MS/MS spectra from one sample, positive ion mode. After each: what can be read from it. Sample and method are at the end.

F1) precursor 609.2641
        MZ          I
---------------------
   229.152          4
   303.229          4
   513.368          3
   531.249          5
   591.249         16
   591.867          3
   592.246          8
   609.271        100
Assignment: Ion formula probably C32H42NaO10+. This scan alone may not settle the call. Observed at 20.6 min.

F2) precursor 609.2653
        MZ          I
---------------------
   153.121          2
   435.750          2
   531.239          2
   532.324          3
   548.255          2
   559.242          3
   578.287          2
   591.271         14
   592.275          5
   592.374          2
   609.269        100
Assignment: Ion formula probably C32H42NaO10+. This scan alone may not settle the call. Observed at 20.6 min.

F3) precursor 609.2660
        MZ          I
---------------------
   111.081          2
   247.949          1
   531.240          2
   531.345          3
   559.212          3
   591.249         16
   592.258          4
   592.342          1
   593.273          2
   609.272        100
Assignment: Ion formula probably C32H42NaO10+. This scan alone may not settle the call. Estimated probability 0.76. Observed at 20.6 min.
Annotated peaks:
111.081 = C7H11O+
591.249 = C32H40NaO9+ (loss of H2O)
609.272 = C32H42NaO10+ (precursor)

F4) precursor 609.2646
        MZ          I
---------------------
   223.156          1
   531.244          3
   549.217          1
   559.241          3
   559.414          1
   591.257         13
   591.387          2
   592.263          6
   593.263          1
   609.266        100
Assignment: Ion formula probably C32H42NaO10+. This scan alone may not settle the call. Estimated probability 0.78. Observed at 20.7 min.
Annotated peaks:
223.156 = C10H23O5+
591.257 = C32H40NaO9+ (loss of H2O)
609.266 = C32H42NaO10+ (precursor)

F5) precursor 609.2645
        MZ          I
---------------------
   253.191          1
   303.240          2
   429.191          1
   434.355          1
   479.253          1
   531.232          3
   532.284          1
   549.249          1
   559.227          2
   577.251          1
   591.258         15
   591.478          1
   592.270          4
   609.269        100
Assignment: Ion formula probably C32H42NaO10+. This scan alone may not settle the call. Estimated probability 0.74. Observed at 20.7 min.
Annotated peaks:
591.258 = C32H40NaO9+ (loss of H2O)
609.269 = C32H42NaO10+ (precursor)

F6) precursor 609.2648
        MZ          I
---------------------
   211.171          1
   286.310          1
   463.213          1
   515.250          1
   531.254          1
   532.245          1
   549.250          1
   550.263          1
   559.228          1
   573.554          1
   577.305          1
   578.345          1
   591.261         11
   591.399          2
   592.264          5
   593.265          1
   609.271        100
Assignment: Ion formula probably C32H42NaO10+. This scan alone may not settle the call. Estimated probability 0.77. Observed at 20.7 min.
Annotated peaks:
211.171 = C13H23O2+
591.261 = C32H40NaO9+ (loss of H2O)
609.271 = C32H42NaO10+ (precursor)

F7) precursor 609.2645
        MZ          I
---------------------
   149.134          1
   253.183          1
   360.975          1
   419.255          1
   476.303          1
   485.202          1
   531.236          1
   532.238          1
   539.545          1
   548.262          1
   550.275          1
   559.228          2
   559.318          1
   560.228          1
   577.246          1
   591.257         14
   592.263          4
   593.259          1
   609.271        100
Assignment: Ion formula probably C32H42NaO10+. This scan alone may not settle the call. Estimated probability 0.74. Observed at 20.7 min.
Annotated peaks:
149.134 = C11H17+
577.246 = C31H38NaO9+ (loss of CH4O)
591.257 = C32H40NaO9+ (loss of H2O)
609.271 = C32H42NaO10+ (precursor)

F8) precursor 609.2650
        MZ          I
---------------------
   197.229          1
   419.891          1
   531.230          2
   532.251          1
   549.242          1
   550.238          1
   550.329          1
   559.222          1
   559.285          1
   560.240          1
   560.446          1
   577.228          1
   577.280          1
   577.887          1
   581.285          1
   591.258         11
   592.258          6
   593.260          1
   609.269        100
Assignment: Ion formula probably C32H42NaO10+. This scan alone may not settle the call. Estimated probability 0.77. Observed at 20.7 min.
Annotated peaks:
531.230 = C30H36NaO7+ (loss of C2H6O3)
549.242 = C30H38NaO8+ (loss of C2H4O2)
591.258 = C32H40NaO9+ (loss of H2O)
609.269 = C32H42NaO10+ (precursor)

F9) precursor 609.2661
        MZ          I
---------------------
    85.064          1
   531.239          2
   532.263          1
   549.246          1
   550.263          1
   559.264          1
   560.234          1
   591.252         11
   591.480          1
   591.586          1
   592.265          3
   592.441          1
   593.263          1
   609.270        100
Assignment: Ion formula probably C32H42NaO10+. This scan alone may not settle the call. Estimated probability 0.73. Observed at 20.7 min.
Annotated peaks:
85.064 = C5H9O+
549.246 = C30H38NaO8+ (loss of C2H4O2)
591.252 = C32H40NaO9+ (loss of H2O)
609.270 = C32H42NaO10+ (precursor)

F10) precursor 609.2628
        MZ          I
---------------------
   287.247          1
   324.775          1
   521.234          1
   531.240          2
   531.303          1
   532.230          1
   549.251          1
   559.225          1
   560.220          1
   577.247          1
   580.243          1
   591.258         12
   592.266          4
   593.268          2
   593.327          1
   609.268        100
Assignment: Ion formula probably C32H42NaO10+. This scan alone may not settle the call. Estimated probability 0.70. Observed at 20.7 min.
Annotated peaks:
577.247 = C31H38NaO9+ (loss of CH4O)
591.258 = C32H40NaO9+ (loss of H2O)
609.268 = C32H42NaO10+ (precursor)

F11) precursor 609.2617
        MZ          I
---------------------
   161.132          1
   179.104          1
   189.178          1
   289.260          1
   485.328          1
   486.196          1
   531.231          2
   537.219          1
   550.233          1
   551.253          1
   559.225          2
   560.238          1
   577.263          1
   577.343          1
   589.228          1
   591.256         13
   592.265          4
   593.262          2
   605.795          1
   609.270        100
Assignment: Ion formula probably C32H42NaO10+. This scan alone may not settle the call. Estimated probability 0.67. Observed at 20.7 min.
Annotated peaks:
161.132 = C12H17+
179.104 = C9H16NaO2+
531.231 = C30H36NaO7+ (loss of C2H6O3)
591.256 = C32H40NaO9+ (loss of H2O)
609.270 = C32H42NaO10+ (precursor)

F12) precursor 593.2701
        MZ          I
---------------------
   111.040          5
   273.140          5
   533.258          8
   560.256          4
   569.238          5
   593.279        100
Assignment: Ion formula probably C32H42NaO9+. This scan alone may not settle the call. Observed at 21.6 min.

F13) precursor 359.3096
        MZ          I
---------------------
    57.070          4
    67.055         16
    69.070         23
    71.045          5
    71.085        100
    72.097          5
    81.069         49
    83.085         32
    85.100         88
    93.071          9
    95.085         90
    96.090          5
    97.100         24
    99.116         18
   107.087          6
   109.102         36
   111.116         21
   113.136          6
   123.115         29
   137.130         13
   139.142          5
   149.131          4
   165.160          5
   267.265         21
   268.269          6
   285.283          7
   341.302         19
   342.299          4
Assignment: Probably MG 18:0, C21H42O4, as [M+H]+. Estimated probability 0.72. Observed at 22.0 min.
Annotated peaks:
57.070 = C4H9+
67.055 = C5H7+
69.070 = C5H9+
71.085 = C5H11+
81.069 = C6H9+
83.085 = C6H11+
85.100 = C6H13+
93.071 = C7H9+
95.085 = C7H11+
97.100 = C7H13+
99.116 = C7H15+
107.087 = C8H11+
109.102 = C8H13+
111.116 = C8H15+
123.115 = C9H15+
267.265 = C18H35O+ (loss of C3H8O3)
341.302 = C21H41O3+ (loss of H2O)

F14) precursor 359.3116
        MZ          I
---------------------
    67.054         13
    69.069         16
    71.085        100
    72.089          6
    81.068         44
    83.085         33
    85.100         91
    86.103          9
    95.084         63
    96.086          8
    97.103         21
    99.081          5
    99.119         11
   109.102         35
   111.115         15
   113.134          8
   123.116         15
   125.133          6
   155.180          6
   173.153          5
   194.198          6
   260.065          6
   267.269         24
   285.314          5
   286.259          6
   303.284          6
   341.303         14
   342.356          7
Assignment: Probably MG 18:0, C21H42O4, as [M+H]+. This scan alone may not settle the call. Estimated probability 0.77. Observed at 22.1 min.
Annotated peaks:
67.054 = C5H7+
69.069 = C5H9+
71.085 = C5H11+
81.068 = C6H9+
83.085 = C6H11+
85.100 = C6H13+
95.084 = C7H11+
99.081 = C6H11O+
109.102 = C8H13+
111.115 = C8H15+
113.134 = C8H17+
123.116 = C9H15+
125.133 = C9H17+
155.180 = C11H23+
173.153 = C10H21O2+
267.269 = C18H35O+ (loss of C3H8O3)
285.314 = C19H41O+ (loss of C2H2O3)
341.303 = C21H41O3+ (loss of H2O)

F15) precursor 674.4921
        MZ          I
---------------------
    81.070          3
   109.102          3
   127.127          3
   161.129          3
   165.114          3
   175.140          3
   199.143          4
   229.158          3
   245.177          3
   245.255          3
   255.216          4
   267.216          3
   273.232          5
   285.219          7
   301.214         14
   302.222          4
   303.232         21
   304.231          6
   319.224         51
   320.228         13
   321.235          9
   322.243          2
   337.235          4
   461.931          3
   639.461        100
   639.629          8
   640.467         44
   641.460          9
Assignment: Ion formula probably C40H68NO7+. Estimated probability 0.54. Observed at 23.6 min.
Annotated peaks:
285.219 = C20H29O+
301.214 = C20H29O2+
303.232 = C20H31O2+
319.224 = C20H31O3+
337.235 = C20H33O4+
639.461 = C40H63O6+ (loss of H2O + NH3)

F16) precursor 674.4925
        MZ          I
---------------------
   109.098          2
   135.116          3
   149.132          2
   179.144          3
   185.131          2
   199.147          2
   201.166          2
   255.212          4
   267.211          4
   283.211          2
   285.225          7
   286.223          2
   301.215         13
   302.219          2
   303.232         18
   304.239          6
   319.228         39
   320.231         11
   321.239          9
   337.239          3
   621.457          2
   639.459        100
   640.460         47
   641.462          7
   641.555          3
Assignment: Ion formula probably C40H68NO7+. Estimated probability 0.54. Observed at 23.6 min.
Annotated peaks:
301.215 = C20H29O2+
303.232 = C20H31O2+
319.228 = C20H31O3+
321.239 = C20H33O3+
639.459 = C40H63O6+ (loss of H2O + NH3)

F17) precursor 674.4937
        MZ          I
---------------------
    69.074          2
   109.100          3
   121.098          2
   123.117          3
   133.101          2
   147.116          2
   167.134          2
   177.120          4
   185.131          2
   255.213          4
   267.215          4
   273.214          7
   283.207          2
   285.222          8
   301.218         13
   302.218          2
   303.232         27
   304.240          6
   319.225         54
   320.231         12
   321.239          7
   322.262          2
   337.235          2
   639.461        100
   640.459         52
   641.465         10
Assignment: Ion formula probably C40H68NO7+. Estimated probability 0.54. Observed at 23.7 min.
Annotated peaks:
285.222 = C20H29O+
301.218 = C20H29O2+
303.232 = C20H31O2+
319.225 = C20H31O3+
321.239 = C20H33O3+
639.461 = C40H63O6+ (loss of H2O + NH3)
640.459 = C39H62NO6+ (loss of CH6O)

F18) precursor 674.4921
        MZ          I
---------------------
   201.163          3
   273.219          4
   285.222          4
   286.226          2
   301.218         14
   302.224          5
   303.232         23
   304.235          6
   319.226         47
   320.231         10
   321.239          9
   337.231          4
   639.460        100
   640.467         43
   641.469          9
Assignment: Ion formula probably C40H68NO7+. Estimated probability 0.54. Observed at 23.7 min.
Annotated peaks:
285.222 = C20H29O+
301.218 = C20H29O2+
303.232 = C20H31O2+
319.226 = C20H31O3+
321.239 = C20H33O3+
639.460 = C40H63O6+ (loss of H2O + NH3)

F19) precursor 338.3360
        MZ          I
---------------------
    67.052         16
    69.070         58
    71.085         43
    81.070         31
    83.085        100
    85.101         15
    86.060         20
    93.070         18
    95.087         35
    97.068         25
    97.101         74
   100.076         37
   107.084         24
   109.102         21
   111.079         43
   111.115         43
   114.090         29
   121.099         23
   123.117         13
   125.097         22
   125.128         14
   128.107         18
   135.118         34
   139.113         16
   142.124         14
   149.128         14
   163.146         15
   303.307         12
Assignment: Ion formula probably C22H44NO+. Estimated probability 0.80. Observed at 23.8 min.
Annotated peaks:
69.070 = C5H9+
71.085 = C5H11+
81.070 = C6H9+
83.085 = C6H11+
85.101 = C6H13+
86.060 = C4H8NO+
93.070 = C7H9+
95.087 = C7H11+
97.101 = C7H13+
100.076 = C5H10NO+
107.084 = C8H11+
109.102 = C8H13+
111.079 = C7H11O+
111.115 = C8H15+
114.090 = C6H12NO+
123.117 = C9H15+
125.097 = C8H13O+
128.107 = C7H14NO+
135.118 = C10H15+
139.113 = C9H15O+
142.124 = C8H16NO+
303.307 = C22H39+ (loss of H2O + NH3)

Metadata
Organism: Eremophila fraseri
MS platform: micrOTOF-Q II
Setting: eremean
Phylogenetic clade: h11
Material: leaf extract
Title: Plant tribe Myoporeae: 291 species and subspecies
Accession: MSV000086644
